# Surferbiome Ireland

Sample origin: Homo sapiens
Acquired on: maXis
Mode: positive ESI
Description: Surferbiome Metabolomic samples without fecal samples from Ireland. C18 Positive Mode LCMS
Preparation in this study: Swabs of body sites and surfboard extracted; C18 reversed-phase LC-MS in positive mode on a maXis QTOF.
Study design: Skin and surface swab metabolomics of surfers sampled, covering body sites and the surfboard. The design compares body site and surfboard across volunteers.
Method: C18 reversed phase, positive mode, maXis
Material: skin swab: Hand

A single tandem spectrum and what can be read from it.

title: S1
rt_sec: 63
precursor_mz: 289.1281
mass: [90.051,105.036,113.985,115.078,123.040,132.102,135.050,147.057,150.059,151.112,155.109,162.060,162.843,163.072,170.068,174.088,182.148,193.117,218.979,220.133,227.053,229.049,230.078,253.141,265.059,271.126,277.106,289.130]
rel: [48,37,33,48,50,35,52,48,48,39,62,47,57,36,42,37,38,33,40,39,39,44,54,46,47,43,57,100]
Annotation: Low-mass fragments fit 151.112 C10H15O+, 132.102 C6H14NO2+.
